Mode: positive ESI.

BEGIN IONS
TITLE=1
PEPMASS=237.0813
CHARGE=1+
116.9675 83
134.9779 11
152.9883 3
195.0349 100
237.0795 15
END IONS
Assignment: Probably not a sample metabolite as such: calcium adduct ion, CaC8H21O3S+. It comes off at 2509 s.

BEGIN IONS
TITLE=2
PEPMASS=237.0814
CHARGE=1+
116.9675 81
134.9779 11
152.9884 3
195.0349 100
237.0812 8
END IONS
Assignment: Probably not a sample metabolite as such: calcium adduct ion, CaC8H21O3S+. It comes off at 2715 s.

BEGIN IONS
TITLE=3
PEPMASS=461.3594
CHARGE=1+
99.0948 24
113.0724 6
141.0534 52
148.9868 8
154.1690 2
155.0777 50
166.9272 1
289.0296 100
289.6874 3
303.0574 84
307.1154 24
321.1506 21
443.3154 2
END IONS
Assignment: Ion formula probably C29H49O4+. Another ion of the same compound would help confirm this. Much of the strong signal is not assigned to this ion. It comes off at 2596 s.

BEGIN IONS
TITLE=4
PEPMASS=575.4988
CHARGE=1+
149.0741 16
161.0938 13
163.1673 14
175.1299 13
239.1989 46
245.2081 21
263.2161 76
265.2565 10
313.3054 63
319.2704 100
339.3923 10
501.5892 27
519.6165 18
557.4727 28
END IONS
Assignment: Composition C37H67O4+; not identified further. A better scan would help confirm this. Much of the strong signal is not assigned to this ion. It comes off at 2465 s.

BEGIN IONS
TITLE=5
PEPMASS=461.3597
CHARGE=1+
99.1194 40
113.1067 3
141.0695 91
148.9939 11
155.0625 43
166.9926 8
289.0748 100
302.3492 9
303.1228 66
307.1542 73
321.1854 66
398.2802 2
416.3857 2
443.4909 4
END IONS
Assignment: Ion formula probably C29H49O4+. Another ion of the same compound would help confirm this. Much of the strong signal is not assigned to this ion. It comes off at 2468 s.

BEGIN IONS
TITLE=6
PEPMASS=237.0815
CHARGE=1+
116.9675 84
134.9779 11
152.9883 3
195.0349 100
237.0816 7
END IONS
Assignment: Probably not a sample metabolite as such: calcium adduct ion, CaC8H21O3S+. It comes off at 2448 s.

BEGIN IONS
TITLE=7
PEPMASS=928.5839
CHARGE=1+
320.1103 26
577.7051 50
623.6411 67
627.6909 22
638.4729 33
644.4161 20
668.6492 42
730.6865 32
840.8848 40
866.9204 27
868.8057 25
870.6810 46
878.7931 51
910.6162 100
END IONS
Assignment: Ion formula probably C49H87NO13P+. It comes off at 2602 s.

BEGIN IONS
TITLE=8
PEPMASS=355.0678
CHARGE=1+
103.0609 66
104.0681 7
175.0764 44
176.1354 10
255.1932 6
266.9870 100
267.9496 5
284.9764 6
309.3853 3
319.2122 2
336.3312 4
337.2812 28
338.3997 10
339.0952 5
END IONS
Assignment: Likely siloxane background ion. A better scan would help confirm this. It comes off at 2687 s.

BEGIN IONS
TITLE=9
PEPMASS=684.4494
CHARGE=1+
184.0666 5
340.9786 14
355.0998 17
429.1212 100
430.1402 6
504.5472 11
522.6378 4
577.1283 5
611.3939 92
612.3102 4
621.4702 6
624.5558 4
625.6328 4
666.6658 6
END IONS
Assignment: Likely siloxane background ion. A better scan would help confirm this. It comes off at 2605 s.

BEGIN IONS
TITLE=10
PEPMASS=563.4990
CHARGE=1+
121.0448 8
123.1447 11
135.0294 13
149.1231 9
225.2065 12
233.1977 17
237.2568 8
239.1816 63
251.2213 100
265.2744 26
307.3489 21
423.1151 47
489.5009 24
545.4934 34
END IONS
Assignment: Composition C36H67O4+; not identified further. A better scan would help confirm this. It comes off at 2426 s.

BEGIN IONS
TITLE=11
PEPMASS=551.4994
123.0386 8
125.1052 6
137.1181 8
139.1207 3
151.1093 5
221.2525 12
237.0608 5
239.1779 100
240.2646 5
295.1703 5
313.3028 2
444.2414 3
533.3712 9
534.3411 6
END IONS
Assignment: Composition C35H67O4+; not identified further. Class: Glycerolipids. A better scan would help confirm this. It comes off at 2553 s.
Annotated peaks: m/z 239.1779 C18H23+

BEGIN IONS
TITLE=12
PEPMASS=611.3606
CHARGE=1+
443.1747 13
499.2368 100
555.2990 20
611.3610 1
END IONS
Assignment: Ion formula probably C40H52O3P+. Class: Benzene and substituted derivatives. It comes off at 2589 s.
Annotated peaks: m/z 443.1747 C28H28O3P+; m/z 499.2368 C32H36O3P+; m/z 555.2990 C36H44O3P+; m/z 611.3610 C40H52O3P+ precursor
Ranked candidates for C40H51O3P [M+H]+: 0.10 CC(C)(C)c1ccc(OP(Oc2ccc(-c3ccccc3)cc2)Oc2ccc(C(C)(C)C)cc2C(C)(C)C)c(C(C)(C)C)c1 (in silico); 0.90 other

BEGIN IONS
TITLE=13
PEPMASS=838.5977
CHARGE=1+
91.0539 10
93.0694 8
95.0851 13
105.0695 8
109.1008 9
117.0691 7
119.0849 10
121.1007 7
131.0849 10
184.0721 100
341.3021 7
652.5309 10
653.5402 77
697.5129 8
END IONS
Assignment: Fragments with one fitting formula: 131.0849 C10H11+, 121.1007 C9H13+, 119.0849 C9H11+, 117.0691 C9H9+, 109.1008 C8H13+, 105.0695 C8H9+, 95.0851 C7H11+, 93.0694 C7H9+, 91.0539 C7H7+. It comes off at 2706 s.

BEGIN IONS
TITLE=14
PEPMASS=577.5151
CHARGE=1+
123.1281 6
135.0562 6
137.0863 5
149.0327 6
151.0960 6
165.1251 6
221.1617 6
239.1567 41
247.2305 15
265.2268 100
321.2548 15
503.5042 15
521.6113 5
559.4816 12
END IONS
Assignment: Composition C37H69O4+; not identified further. A better scan would help confirm this. It comes off at 2591 s.

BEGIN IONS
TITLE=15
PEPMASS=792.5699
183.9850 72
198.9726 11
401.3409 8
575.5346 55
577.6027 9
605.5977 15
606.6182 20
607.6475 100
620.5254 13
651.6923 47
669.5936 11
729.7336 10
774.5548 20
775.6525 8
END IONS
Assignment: Ion formula probably C42H83NO10P+. It comes off at 2700 s.

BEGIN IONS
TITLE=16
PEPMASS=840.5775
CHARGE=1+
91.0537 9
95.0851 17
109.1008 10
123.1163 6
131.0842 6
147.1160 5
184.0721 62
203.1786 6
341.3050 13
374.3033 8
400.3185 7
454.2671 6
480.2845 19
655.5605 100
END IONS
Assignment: Fragments with one fitting formula: 147.1160 C11H15+, 131.0842 C10H11+, 123.1163 C9H15+, 109.1008 C8H13+, 95.0851 C7H11+, 91.0537 C7H7+. It comes off at 2560 s.

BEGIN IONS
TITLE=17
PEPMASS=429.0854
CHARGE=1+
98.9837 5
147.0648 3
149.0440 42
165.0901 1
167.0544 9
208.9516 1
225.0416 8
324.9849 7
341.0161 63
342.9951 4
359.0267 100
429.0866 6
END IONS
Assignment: Likely siloxane background ion. It comes off at 2679 s.

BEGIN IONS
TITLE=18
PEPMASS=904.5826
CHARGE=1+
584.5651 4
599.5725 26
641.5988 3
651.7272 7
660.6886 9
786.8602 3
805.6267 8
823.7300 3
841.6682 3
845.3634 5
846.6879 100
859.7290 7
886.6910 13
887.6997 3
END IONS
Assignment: Ion formula probably C47H87NO13P+. A better scan would help confirm this. Much of the strong signal is not assigned to this ion. It comes off at 2618 s.

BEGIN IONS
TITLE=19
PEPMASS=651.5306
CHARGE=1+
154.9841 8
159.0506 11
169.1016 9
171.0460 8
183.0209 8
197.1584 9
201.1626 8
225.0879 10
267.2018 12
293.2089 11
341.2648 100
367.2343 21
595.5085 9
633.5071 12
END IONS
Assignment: Composition C43H71O4+; not identified further. A better scan would help confirm this. Much of the strong signal is not assigned to this ion. It comes off at 2541 s.

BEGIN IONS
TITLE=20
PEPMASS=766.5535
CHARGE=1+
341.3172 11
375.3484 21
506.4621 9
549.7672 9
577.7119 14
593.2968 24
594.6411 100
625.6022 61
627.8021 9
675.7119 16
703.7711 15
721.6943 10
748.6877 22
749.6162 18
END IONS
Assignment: Ion formula probably C40H81NO10P+. Much of the strong signal is not assigned to this ion. It comes off at 2673 s.

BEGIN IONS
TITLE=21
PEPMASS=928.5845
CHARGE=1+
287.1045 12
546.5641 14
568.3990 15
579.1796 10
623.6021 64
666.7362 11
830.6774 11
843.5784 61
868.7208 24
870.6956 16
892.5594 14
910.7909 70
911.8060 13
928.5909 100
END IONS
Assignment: Ion formula probably C49H87NO13P+. Another ion of the same compound would help confirm this. It comes off at 2540 s.

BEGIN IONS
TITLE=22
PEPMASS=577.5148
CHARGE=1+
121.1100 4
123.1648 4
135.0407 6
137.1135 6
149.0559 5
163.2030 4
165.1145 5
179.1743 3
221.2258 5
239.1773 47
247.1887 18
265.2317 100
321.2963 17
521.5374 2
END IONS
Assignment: Composition C37H69O4+; not identified further. A better scan would help confirm this. It comes off at 2653 s.

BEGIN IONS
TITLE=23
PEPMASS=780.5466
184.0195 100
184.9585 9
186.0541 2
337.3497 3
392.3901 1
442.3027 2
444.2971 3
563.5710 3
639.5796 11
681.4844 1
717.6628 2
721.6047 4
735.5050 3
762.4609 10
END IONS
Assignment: Ion formula probably C44H79NO8P+. It comes off at 2557 s.

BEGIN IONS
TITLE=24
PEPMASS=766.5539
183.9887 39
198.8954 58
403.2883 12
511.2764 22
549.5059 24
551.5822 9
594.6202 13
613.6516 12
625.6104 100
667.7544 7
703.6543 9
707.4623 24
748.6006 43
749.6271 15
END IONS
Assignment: Ion formula probably C40H81NO10P+. A better scan would help confirm this. Much of the strong signal is not assigned to this ion. It comes off at 2610 s.

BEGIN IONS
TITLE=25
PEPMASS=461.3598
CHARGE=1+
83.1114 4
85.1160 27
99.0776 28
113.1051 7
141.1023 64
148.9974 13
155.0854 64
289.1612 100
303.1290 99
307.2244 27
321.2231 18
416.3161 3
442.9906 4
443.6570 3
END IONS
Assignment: Composition C29H49O4+; not identified further. A better scan would help confirm this. Much of the strong signal is not assigned to this ion. It comes off at 2659 s.

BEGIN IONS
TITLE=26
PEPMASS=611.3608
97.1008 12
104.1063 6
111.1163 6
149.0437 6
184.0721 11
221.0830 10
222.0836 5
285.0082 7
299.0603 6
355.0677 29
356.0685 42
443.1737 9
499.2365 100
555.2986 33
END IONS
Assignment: Neutral losses: C4H8 to 555.2986. Fragments with one fitting formula: 149.0437 C5H9O5+, 111.1163 C8H15+, 104.1063 C5H14NO+, 97.1008 C7H13+. It comes off at 2530 s.

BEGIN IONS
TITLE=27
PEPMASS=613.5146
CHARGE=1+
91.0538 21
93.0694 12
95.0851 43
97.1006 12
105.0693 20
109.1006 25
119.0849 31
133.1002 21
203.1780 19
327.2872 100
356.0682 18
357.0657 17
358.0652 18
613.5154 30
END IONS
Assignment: Ion formula probably C40H69O4+. It comes off at 2451 s.
Annotated peaks: m/z 91.0538 C7H7+; m/z 93.0694 C7H9+; m/z 95.0851 C7H11+; m/z 97.1006 C7H13+; m/z 105.0693 C8H9+; m/z 109.1006 C8H13+; m/z 119.0849 C9H11+; m/z 133.1002 C10H13+; m/z 203.1780 C15H23+; m/z 327.2872 C20H39O3+; m/z 613.5154 C40H69O4+ precursor

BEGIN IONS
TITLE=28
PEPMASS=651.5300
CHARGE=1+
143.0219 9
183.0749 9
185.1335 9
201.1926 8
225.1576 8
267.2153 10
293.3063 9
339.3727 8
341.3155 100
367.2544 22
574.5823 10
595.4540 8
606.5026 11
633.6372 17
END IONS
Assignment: Composition C43H71O4+; not identified further. A better scan would help confirm this. Much of the strong signal is not assigned to this ion. It comes off at 2607 s.

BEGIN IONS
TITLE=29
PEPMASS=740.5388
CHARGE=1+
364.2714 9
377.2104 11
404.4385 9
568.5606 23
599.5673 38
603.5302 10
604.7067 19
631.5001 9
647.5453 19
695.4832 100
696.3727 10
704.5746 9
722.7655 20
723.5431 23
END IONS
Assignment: Ion formula probably C38H79NO10P+. It comes off at 2620 s.

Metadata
Organism or sample type: Mus musculus
MS platform: LTQ Orbitrap Velos Pro
Time: 7 days
Method: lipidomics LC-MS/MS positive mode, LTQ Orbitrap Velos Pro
Material: lung
Title: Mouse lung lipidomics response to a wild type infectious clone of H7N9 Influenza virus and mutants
